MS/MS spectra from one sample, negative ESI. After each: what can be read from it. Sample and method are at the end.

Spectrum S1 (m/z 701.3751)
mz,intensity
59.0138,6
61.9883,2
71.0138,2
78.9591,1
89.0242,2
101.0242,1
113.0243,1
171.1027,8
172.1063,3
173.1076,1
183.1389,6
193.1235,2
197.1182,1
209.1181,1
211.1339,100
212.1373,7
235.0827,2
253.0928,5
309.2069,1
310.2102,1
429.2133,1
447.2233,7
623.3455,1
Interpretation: Fragments with one fitting formula: 171.1027 C9H15O3-, 59.0138 C2H3O2-. No formula scored well. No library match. CE 27.5.

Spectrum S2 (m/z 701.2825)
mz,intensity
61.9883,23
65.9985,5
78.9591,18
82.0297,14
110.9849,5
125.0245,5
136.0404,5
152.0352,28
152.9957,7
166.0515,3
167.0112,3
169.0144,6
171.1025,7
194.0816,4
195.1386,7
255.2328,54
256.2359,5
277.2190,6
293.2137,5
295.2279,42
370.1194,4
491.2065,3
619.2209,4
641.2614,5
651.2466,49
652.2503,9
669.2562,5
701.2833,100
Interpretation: Fragments with one fitting formula: 152.0352 C7H6NO3-, 125.0245 C6H5O3-, 82.0297 C4H4NO-. No formula scored well. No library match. CE 27.5.

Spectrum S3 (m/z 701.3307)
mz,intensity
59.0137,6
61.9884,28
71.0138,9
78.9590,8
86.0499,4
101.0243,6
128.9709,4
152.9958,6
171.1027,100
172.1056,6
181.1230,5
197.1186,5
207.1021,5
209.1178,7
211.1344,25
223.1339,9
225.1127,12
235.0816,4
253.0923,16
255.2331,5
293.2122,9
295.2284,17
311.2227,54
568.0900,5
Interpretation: Fragments with one fitting formula: 171.1027 C9H15O3-, 101.0243 C4H5O3-, 71.0138 C3H3O2-, 59.0137 C2H3O2-. No formula scored well. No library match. CE 27.5.

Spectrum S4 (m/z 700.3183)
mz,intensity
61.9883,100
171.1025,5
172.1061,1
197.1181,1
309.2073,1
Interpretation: Candidate ion formulas, none certain: C33H50NO15-, score 0.79. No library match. CE 27.5.

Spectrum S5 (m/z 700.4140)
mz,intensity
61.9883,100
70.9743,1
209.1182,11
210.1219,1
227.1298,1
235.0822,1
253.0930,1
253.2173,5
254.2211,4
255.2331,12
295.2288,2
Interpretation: No formula scored well. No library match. CE 27.5.

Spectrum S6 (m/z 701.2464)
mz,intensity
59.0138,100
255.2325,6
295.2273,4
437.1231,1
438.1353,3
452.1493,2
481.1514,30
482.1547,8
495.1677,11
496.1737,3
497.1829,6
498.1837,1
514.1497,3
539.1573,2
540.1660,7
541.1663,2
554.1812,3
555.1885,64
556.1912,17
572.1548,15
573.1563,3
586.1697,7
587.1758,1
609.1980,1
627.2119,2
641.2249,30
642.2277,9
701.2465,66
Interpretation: Mass differences fit C2H4O2 to 641.2249, C6H10O4 to 555.1885. Fragments with one fitting formula: 59.0138 C2H3O2-. No formula scored well. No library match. CE 27.5.

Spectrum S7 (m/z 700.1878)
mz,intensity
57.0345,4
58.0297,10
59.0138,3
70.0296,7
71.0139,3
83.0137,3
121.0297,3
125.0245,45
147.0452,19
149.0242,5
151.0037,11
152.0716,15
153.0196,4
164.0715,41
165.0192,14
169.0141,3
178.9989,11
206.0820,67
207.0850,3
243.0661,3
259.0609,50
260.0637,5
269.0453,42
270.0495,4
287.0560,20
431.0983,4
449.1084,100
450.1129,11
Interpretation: Candidate ion formulas, none certain: C33H34NO16-, score 0.76. If right, neutral C33H35NO16, [M-H]-. Assuming C33H34NO16-: peaks explained: 449.1084 C21H21O11-, 431.0983 C21H19O10-, 287.0560 C15H11O6-, 269.0453 C15H9O5-, 259.0609 C14H11O5-, 206.0820 C11H12NO3-, 165.0192 C8H5O4-, 164.0715 C9H10NO2-, 153.0196 C7H5O4-, 152.0716 C8H10NO2-, 149.0242 C8H5O3-, 147.0452 C9H7O2-, 125.0245 C6H5O3-, 70.0296 C3H4NO-, 58.0297 C2H4NO-, 57.0345 C3H5O-. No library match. CE 27.5.

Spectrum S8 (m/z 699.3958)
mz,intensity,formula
59.0137,3,
61.9882,1,
71.0138,3,
73.0295,1,
85.0296,1,
89.0244,3,
101.0244,3,
111.0816,5,C7H11O-
113.0245,1,
125.0972,1,
127.1128,2,
161.0455,1,
169.1233,2,
171.1027,100,C9H15O3-
172.1060,5,
197.1183,22,C11H17O3-
198.1223,1,
199.1337,1,
211.1340,4,
235.0822,4,C9H15O7-
253.0929,11,C9H17O8-
263.2019,1,
291.1966,14,C18H27O3-
292.2001,1,
309.2070,30,C18H29O4-
310.2108,3,
407.1934,1,
Interpretation: Ion C36H59O13-, likely [M-H]- of C36H60O13; structure open. Estimated probability 0.83. CE 27.5.

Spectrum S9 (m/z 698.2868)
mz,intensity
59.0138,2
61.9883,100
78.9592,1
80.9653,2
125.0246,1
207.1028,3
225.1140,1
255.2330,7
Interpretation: Candidate ion formulas, none certain: C30H52NO13S2-, score 0.09. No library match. CE 27.5.

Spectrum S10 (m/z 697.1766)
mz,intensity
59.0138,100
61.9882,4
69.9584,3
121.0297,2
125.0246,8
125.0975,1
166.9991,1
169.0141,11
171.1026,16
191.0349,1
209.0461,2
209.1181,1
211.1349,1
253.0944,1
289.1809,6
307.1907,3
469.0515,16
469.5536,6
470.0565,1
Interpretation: Fragments with one fitting formula: 171.1026 C9H15O3-, 125.0246 C6H5O3-, 59.0138 C2H3O2-. No formula scored well. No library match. CE 27.5.

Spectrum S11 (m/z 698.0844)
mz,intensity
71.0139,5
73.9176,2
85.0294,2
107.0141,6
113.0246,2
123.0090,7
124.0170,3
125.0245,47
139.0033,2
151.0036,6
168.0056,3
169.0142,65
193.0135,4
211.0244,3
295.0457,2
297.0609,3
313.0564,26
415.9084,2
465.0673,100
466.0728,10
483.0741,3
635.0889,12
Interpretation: Fragments with one fitting formula: 125.0245 C6H5O3-, 71.0139 C3H3O2-. No formula scored well. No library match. CE 27.5.

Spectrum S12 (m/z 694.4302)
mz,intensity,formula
59.0138,1,
61.9882,2,
78.9590,23,O3P-
80.0267,2,
81.0347,2,
83.0502,10,C5H7O-
84.0218,2,
122.0015,1,
140.0119,8,C2H7NO4P-
152.9959,5,C3H6O5P-
163.1130,8,C11H15O-
165.1287,5,C11H17O-
171.1033,3,
191.1082,2,
196.0380,5,C5H11NO5P-
197.1173,2,
199.1339,7,C11H19O3-
209.1182,100,C12H17O3-
210.1212,6,
227.1288,29,C12H19O4-
228.1324,2,
255.2329,61,C16H31O2-
256.2358,5,
277.2173,6,C18H29O2-
452.2747,5,
662.4059,18,C33H61NO10P- (loss of CH4O)
663.4072,5,
694.4305,52,C34H65NO11P- (precursor)
Interpretation: Tentatively the lipid PE 29:1;O3 (C34H66NO11P, [M-H]-). Estimated probability 0.71. CE 27.5.

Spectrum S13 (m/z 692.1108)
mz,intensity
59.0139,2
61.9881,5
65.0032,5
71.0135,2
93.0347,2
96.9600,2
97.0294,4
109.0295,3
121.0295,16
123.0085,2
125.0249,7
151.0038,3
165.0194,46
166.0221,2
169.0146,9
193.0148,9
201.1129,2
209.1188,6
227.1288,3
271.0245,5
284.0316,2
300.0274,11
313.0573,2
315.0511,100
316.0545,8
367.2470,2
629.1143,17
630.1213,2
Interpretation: Candidate ion formulas, none certain: C29H26NO19-, score 0.88. If right, neutral C29H27NO19, [M-H]-. Assuming C29H26NO19-: main product ions: 315.0511 C16H11O7-, 209.1188 C12H17O3-, 193.0148 C9H5O5-, 169.0146 C7H5O5-, 165.0194 C8H5O4-, 125.0249 C6H5O3-, 121.0295 C7H5O2-, 97.0294 C5H5O2-, 65.0032 C4HO-. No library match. CE 27.5.

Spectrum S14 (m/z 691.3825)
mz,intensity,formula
78.9590,46,O3P-
80.0270,2,
81.0346,2,
83.0503,10,C5H7O-
84.0216,2,
96.9695,4,
104.8998,1,
135.0811,1,
152.9958,63,C3H6O5P-
163.1131,6,C11H15O-
165.1280,4,C11H17O-
171.0065,6,C3H8O6P-
181.1231,2,
191.1077,1,
199.1332,1,
209.1182,100,C12H17O3-
210.1213,5,
227.0319,4,
227.1288,12,C12H19O4-
253.2172,23,C16H29O2-
254.2183,1,
363.1215,8,C15H24O8P-
402.2088,1,
437.1570,8,
455.1685,97,C18H32O11P-
456.1736,10,
536.3992,1,
691.3826,68,C34H60O12P- (precursor)
Interpretation: Ion formula probably C34H60O12P-. CE 27.5.

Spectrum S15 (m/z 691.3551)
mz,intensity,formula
59.0138,2,
61.9883,1,
71.0138,4,
81.0346,1,
83.0502,3,
89.0245,2,
101.0246,2,
125.0246,1,
125.0970,1,
127.1128,1,
155.1085,1,
161.0457,1,
163.1130,3,
165.1286,2,
169.0144,2,
171.1029,2,
191.1077,1,
201.1132,23,C10H17O4-
209.1183,100,C12H17O3-
210.1219,9,
226.1158,1,
227.1290,14,C12H19O4-
228.1320,1,
235.0817,3,
253.0930,10,C9H17O8-
445.2063,2,
Interpretation: Ion formula probably C33H55O15-. Estimated probability 0.51. CE 27.5.

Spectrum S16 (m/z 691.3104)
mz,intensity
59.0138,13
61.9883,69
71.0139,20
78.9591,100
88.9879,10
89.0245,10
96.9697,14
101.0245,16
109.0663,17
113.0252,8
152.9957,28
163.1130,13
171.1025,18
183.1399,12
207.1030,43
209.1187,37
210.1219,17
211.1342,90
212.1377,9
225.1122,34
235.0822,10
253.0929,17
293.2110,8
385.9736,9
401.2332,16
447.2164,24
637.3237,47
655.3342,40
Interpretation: Mass differences fit HCl to 655.3342. Fragments with one fitting formula: 163.1130 C11H15O-, 109.0663 C7H9O-, 101.0245 C4H5O3-, 89.0245 C3H5O3-, 71.0139 C3H3O2-, 59.0138 C2H3O2-. No formula scored well. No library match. CE 27.5.

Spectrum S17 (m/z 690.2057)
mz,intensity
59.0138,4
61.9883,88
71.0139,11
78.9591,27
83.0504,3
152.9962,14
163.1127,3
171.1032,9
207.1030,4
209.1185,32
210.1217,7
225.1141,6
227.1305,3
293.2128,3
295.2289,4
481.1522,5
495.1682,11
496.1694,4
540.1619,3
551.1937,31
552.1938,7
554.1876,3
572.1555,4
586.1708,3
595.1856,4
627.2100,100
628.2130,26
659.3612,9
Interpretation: Fragments with one fitting formula: 171.1032 C9H15O3-, 71.0139 C3H3O2-. No formula scored well. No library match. CE 27.5.

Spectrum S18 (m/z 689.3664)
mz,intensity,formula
61.9880,3,
70.0493,7,
78.9590,37,O3P-
96.9700,4,
97.0297,4,C5H5O2-
109.0659,15,C7H9O-
135.0807,3,
152.9958,57,C3H6O5P-
163.1128,12,C11H15O-
171.0060,4,C3H8O6P-
181.1235,15,C11H17O2-
207.1024,42,C12H15O3-
208.1058,3,
209.1181,8,C12H17O3-
225.1131,68,C12H17O4-
226.1165,5,
227.0322,6,C6H12O7P-
227.1283,3,
253.2169,24,C16H29O2-
255.2330,6,C16H31O2-
256.2364,5,
279.2331,10,C18H31O2-
282.2512,3,
361.1048,7,
435.1431,6,C18H28O10P-
453.1532,100,C18H30O11P-
454.1584,11,
689.3654,44,C34H58O12P- (precursor)
Interpretation: Ion formula probably C34H58O12P-. CE 27.5.

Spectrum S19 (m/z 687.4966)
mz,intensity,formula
78.9591,14,O3P-
110.9853,9,CH4O4P-
152.9953,1,
167.0110,4,
196.8944,3,
255.2328,100,C16H31O2-
256.2363,9,
279.2333,3,
280.2361,3,
281.2486,58,C18H33O2-
282.2519,6,
342.2522,1,
343.2563,1,
423.2520,2,
449.2692,5,C22H42O7P-
450.2743,1,
687.4963,13,C38H72O8P- (precursor)
Interpretation: Tentatively CCCCCCC=CCCCCCCCCCC(=O)OC(COC(=O)CCCCCCCCCCCCCCC)COP(=O)(O)OC or a related isomer (C38H73O8P, [M-H]-). Likely class: Glycerophospholipids. Estimated probability 0.56. CE 27.5.
Ranked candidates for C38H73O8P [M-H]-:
- CCCCCCC=CCCCCCCCCCC(=O)OC(COC(=O)CCCCCCCCCCCCCCC)COP(=O)(O)OC: 0.56
- CCCCCCCCC=CCCCCCCCC(=O)OCC(COP(=O)(O)OC)OC(=O)CCCCCCCCCCCCCCC (in silico): 0.05
- other: 0.39

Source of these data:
Study organism: Toxicodendron succedaneum
Mass spectrometer: Q Exactive
Project: Reference metabolome of Toxicodendron succedaneum, several tissues, redundant spectra removed
